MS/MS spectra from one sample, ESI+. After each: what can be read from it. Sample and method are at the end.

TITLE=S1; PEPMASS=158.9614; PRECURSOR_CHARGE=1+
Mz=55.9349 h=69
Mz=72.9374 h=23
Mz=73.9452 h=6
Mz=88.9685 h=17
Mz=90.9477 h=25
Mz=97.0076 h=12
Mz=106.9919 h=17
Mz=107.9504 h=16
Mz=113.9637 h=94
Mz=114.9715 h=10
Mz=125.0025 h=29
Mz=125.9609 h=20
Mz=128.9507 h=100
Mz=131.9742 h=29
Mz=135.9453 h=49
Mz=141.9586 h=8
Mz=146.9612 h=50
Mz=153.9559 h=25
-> Likely inorganic or metal-containing ion. Observed at 0.1 min.

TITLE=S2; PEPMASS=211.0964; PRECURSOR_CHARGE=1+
Mz=105.0336 h=58 ann=C7H5O+
Mz=106.0370 h=5
Mz=149.0598 h=100 ann=C9H9O2+ loss of C2H6O2
Mz=150.0632 h=11
-> Tentatively 2-(2-Hydroxyethoxy)ethyl benzoate, O=C(OCCOCCO)c1ccccc1 or a related isomer (C11H14O4, [M+H]+). Observed at 0.2 min.
Structure candidates for C11H14O4 [M+H]+, most likely first: 2-(2-Hydroxyethoxy)ethyl benzoate, O=C(OCCOCCO)c1ccccc1, p=0.44; something else, p=0.56

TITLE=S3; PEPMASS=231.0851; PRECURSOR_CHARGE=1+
Mz=86.0601 h=13
Mz=99.0440 h=27 ann=C5H7O2+
Mz=102.0912 h=22
Mz=123.0441 h=11 ann=C7H7O2+
Mz=125.0597 h=35 ann=C7H9O2+
Mz=153.0547 h=100 ann=C8H9O3+ loss of H7NaO3
Mz=154.0582 h=13
Mz=155.0339 h=17
Mz=167.0336 h=11
Mz=168.0105 h=19
Mz=173.0124 h=21
Mz=173.0809 h=66 ann=C8H13O4+ loss of H3NaO2
Mz=181.0497 h=23
Mz=189.0073 h=13
Mz=189.0420 h=11
Mz=191.0222 h=13
Mz=199.0600 h=32
Mz=231.0843 h=96 ann=precursor
-> Likely formula C8H16O6 ([M+Na]+, ion C8H16NaO6+). A better scan would help confirm this. Observed at 0.5 min.

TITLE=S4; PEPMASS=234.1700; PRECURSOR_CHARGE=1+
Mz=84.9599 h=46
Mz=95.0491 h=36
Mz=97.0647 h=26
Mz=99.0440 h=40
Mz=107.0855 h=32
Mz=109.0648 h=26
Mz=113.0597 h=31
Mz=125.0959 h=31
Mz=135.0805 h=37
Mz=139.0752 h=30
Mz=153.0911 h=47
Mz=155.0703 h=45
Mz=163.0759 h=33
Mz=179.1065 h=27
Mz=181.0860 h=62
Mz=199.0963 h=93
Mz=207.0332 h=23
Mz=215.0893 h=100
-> Likely formula C11H20O4 ([M+NH4]+, ion C11H24NO4+). Observed at 0.6 min.

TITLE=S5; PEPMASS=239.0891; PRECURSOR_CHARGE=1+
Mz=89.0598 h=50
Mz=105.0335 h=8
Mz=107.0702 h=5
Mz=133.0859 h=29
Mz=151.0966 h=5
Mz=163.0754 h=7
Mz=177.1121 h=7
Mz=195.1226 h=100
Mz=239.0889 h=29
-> Best ion formula, uncertain: C10H16NaO5+. A better scan would help confirm this. Observed at 0.6 min.

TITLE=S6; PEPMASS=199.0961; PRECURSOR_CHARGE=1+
Mz=93.0699 h=30 ann=C7H9+
Mz=95.0492 h=30 ann=C6H7O+
Mz=97.0648 h=16 ann=C6H9O+
Mz=99.0441 h=33 ann=C5H7O2+
Mz=107.0855 h=15 ann=C8H11+ loss of C2H4O4
Mz=109.0648 h=22 ann=C7H9O+ loss of C3H6O3
Mz=111.0804 h=40 ann=C7H11O+ loss of C3H4O3
Mz=112.0757 h=17
Mz=121.0648 h=25 ann=C8H9O+ loss of C2H6O3
Mz=128.9507 h=27
Mz=135.0804 h=55 ann=C9H11O+ loss of CH2O2 + H2O
Mz=139.0753 h=72 ann=C8H11O2+ loss of C2H4O2
Mz=146.9613 h=16
Mz=153.0909 h=31 ann=C9H13O2+ loss of CH2O2
Mz=154.0859 h=35
Mz=163.0754 h=42 ann=C10H11O2+ loss of 2 H2O
Mz=181.0859 h=100 ann=C10H13O3+ loss of H2O
Mz=199.0954 h=47 ann=precursor
-> Ion formula C10H15O4+; adduct and structure open. A better scan would help confirm this. Observed at 0.7 min.

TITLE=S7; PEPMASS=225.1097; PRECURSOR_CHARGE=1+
Mz=93.0698 h=5 ann=C7H9+
Mz=95.0493 h=8 ann=C6H7O+
Mz=97.0647 h=4 ann=C6H9O+
Mz=99.0440 h=5 ann=C5H7O2+
Mz=109.0648 h=4 ann=C7H9O+
Mz=119.0854 h=4 ann=C9H11+
Mz=121.0645 h=5 ann=C8H9O+
Mz=139.0343 h=8
Mz=139.0748 h=5 ann=C8H11O2+ loss of C2H7NaO2
Mz=155.9742 h=5
Mz=165.0546 h=6
Mz=167.0703 h=6
Mz=197.0767 h=5
Mz=200.9726 h=6
Mz=207.0627 h=5
Mz=207.0997 h=11 ann=C10H16NaO3+ loss of H2O
Mz=207.1377 h=7
Mz=225.1095 h=100 ann=precursor
-> Best ion formula, uncertain: C10H18NaO4+. Observed at 0.7 min.

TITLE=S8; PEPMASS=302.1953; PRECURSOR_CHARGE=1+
Mz=62.0605 h=6 ann=C2H8NO+
Mz=81.0701 h=6 ann=C6H9+
Mz=102.0914 h=100 ann=C5H12NO+
Mz=103.0947 h=6
Mz=123.0439 h=8 ann=C7H7O2+
Mz=123.1168 h=26 ann=C9H15+
Mz=151.0390 h=22 ann=C8H7O3+
Mz=302.1955 h=54 ann=precursor
-> Likely CC1(C)CC(OC(=O)CCC(=O)O)CC(C)(C)N1CCO (C15H27NO5, [M+H]+). Observed at 0.7 min.
Structure candidates for C15H27NO5 [M+H]+, most likely first: CC1(C)CC(OC(=O)CCC(=O)O)CC(C)(C)N1CCO, p=0.71; something else, p=0.29

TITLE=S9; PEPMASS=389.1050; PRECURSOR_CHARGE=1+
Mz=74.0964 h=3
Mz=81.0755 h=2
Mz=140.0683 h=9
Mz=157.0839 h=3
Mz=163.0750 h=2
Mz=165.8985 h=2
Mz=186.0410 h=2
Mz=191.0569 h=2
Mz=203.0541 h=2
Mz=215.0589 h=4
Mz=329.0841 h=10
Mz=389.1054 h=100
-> Ion formula C14H22NaO11+; adduct and structure open. This ion alone may not settle the call. Observed at 0.7 min.

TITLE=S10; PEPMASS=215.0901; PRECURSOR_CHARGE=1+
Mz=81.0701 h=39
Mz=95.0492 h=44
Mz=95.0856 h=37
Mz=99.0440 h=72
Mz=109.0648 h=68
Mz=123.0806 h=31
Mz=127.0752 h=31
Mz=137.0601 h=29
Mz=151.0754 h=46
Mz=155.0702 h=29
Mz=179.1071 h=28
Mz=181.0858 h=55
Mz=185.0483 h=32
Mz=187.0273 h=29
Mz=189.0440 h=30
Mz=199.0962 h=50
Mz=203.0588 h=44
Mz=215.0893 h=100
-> Neutral losses: C2H4O2 to 155.0702. Tentative formulas, best first: C10H15O5+, score 0.74. The first would be C10H14O5 as [M+H]+. Assuming C10H15O5+: fragment formulas: 155.0702 C8H11O3+, 151.0754 C9H11O2+, 137.0601 C8H9O2+, 127.0752 C7H11O2+, 109.0648 C7H9O+, 99.0440 C5H7O2+, 95.0856 C7H11+, 95.0492 C6H7O+, 81.0701 C6H9+. Observed at 0.7 min.

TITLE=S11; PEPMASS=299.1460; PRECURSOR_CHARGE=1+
Mz=81.0701 h=1 ann=C6H9+
Mz=87.0442 h=8 ann=C4H7O2+
Mz=89.0597 h=2 ann=C4H9O2+
Mz=99.0440 h=1 ann=C5H7O2+
Mz=131.0702 h=2 ann=C6H11O3+
Mz=133.0854 h=1 ann=C6H13O3+
Mz=167.0701 h=5
Mz=187.0277 h=4
Mz=202.1072 h=1
Mz=205.0388 h=3
Mz=215.0007 h=3
Mz=219.1226 h=3 ann=C10H19O5+ loss of C3H5NaO
Mz=225.0757 h=1
Mz=241.1053 h=2 ann=C10H18NaO5+ loss of C3H6O
Mz=253.0703 h=1
Mz=281.1026 h=1
Mz=281.1363 h=2 ann=C13H22NaO5+ loss of H2O
Mz=299.1458 h=100 ann=precursor
-> Best ion formula, uncertain: C13H24NaO6+. A better scan would help confirm this. Observed at 0.7 min.

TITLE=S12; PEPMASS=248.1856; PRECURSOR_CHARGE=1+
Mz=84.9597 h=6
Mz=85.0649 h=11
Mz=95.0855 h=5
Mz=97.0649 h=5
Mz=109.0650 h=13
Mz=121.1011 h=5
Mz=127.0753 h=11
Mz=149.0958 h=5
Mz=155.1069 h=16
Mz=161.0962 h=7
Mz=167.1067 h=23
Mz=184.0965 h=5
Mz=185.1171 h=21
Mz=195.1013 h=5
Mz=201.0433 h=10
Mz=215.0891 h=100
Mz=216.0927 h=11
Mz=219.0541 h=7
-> Likely formula C12H22O4 ([M+NH4]+, ion C12H26NO4+). Observed at 0.8 min.

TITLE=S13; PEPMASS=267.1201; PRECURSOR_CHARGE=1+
Mz=73.0287 h=6 ann=C3H5O2+
Mz=81.0702 h=2 ann=C6H9+
Mz=85.0286 h=2 ann=C4H5O2+
Mz=89.0602 h=3 ann=C4H9O2+
Mz=95.0492 h=2 ann=C6H7O+
Mz=95.0855 h=2 ann=C7H11+
Mz=99.0441 h=5 ann=C5H7O2+
Mz=109.0647 h=2 ann=C7H9O+
Mz=123.0800 h=1
Mz=163.0760 h=2 ann=C10H11O2+
Mz=167.0702 h=2 ann=C9H11O3+
Mz=202.9992 h=1
Mz=209.0782 h=2 ann=C9H14NaO4+ loss of C3H6O
Mz=225.1096 h=2 ann=C10H18NaO4+ loss of C2H2O
Mz=226.0162 h=2
Mz=231.1212 h=1
Mz=243.9659 h=2
Mz=267.1201 h=100 ann=precursor
-> Best ion formula, uncertain: C12H20NaO5+. Observed at 0.8 min.

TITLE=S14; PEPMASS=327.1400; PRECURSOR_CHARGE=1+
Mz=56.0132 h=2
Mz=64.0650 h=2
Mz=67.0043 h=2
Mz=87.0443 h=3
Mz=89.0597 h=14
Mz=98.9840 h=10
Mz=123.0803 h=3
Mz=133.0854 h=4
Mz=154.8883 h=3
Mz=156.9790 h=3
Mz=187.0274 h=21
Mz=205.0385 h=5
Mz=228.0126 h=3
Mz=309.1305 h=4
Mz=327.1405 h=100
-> Best ion formula, uncertain: C14H24NaO7+. The call may need more than this one scan. Observed at 0.8 min.

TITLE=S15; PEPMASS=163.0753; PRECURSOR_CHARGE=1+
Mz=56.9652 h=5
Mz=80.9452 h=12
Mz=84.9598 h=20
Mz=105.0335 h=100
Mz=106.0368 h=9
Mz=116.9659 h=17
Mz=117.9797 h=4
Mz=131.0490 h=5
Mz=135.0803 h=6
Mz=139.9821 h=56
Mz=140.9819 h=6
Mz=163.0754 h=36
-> Ion formula C10H11O2+; adduct and structure open. May be an in-source fragment. Observed at 0.8 min.

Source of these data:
Source: Homo sapiens
MS platform: Q Exactive
This injection: method: C18 reverse phase, positive ESI, Q Exactive; extract: ethanol-water (9:1); material: arm skin swab; time: day 6
Keywords: SEED, untargeted metabolomics, fecal
